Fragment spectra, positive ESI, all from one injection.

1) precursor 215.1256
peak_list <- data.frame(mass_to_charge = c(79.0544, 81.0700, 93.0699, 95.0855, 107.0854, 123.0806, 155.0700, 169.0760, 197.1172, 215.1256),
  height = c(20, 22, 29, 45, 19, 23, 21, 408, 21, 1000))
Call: The ion is C9H20NaO4+. This ion alone may not settle the call. It comes off at 3.3 min.

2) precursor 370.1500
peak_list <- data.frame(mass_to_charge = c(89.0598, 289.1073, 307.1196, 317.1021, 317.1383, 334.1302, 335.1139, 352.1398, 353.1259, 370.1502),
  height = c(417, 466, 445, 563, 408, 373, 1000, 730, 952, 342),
  ann = c("C4H9O2+", "C16H17O5+ (CH7NO3 lost)", NA, "C17H17O6+ (2 H2O + NH3 lost)", NA, NA, NA, "C17H22NO7+ (H2O lost)", NA, "precursor"))
Call: The ion is C17H24NO8+. It comes off at 3.3 min.

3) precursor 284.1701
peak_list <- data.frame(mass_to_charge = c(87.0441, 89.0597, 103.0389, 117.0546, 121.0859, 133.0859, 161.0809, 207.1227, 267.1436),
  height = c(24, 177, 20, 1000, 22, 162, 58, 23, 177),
  ann = c(NA, "C4H9O2+ (C7H17NO5 lost)", NA, "C5H9O3+ (C6H17NO4 lost)", NA, "C6H13O3+ (C5H13NO4 lost)", NA, NA, "C11H23O7+ (NH3 lost)"))
Call: Tentatively COC(=O)COCCOCCOCCOCCO (C11H22O7, [M+NH4]+). Class: Carboxylic acids and derivatives. It comes off at 3.3 min.
Chance of each structure for C11H22O7 [M+NH4]+: COC(=O)COCCOCCOCCOCCO, p=69%; other, p=31%

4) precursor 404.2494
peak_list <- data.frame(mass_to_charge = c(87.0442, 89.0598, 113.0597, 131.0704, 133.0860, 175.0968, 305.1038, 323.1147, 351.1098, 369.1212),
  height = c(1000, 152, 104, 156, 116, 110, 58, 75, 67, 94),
  ann = c("C4H7O2+", "C4H9O2+", "C6H9O2+", "C6H11O3+", "C6H13O3+", "C8H15O4+", NA, NA, NA, NA))
Call: Tentative composition C16H38NO10+. This ion alone may not settle the call. It comes off at 3.3 min.

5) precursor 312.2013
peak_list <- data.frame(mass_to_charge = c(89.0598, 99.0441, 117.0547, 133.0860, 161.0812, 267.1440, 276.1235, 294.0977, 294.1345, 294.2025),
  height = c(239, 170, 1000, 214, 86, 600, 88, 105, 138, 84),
  ann = c("C4H9O2+", "C5H7O2+", "C5H9O3+ (C8H21NO4 lost)", "C6H13O3+ (C7H17NO4 lost)", "C7H13O4+ (C6H17NO3 lost)", "C11H23O7+ (C2H7N lost)", NA, NA, NA, NA))
Call: C13H30NO7+; most likely C13H26O7 as [M+NH4]+. No structure assigned. It comes off at 3.3 min.

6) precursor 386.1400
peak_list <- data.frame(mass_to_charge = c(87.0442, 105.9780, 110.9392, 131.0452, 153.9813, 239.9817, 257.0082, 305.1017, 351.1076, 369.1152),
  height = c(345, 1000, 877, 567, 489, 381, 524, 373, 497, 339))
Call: Fragments with one fitting formula: 87.0442 C4H7O2+. No formula scored well. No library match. It comes off at 3.3 min.

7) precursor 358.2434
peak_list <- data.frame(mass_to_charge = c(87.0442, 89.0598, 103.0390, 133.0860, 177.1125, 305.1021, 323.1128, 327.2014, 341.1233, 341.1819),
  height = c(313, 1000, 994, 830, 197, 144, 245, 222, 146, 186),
  ann = c("C4H7O2+", "C4H9O2+", "C4H7O3+", "C6H13O3+", "C8H17O4+ (C7H19NO4 lost)", NA, NA, "C14H31O8+ (CH5N lost)", NA, NA))
Call: Tentative composition C15H36NO8+. It comes off at 3.3 min.

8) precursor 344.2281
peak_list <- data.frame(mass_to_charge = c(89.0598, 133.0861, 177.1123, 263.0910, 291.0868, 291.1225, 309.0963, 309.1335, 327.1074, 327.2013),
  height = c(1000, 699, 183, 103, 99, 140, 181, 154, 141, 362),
  ann = c("C4H9O2+", "C6H13O3+", "C8H17O4+ (C6H17NO4 lost)", NA, NA, NA, NA, NA, NA, "C14H31O8+ (NH3 lost)"))
Call: Likely heptaethylene glycol, OCCOCCOCCOCCOCCOCCOCCO or a close isomer (C14H30O8, [M+NH4]+). It comes off at 3.3 min.
Chance of each structure for C14H30O8 [M+NH4]+: heptaethylene glycol, OCCOCCOCCOCCOCCOCCOCCO, p=15%; other, p=85%

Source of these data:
Source given for the study: environmental samples
Instrument: Q Exactive
Study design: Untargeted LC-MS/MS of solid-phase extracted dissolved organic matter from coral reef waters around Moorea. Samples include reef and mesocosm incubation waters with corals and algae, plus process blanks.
Setting: coral reef, Moorea
Extract: solid-phase extraction (PPL)
Material: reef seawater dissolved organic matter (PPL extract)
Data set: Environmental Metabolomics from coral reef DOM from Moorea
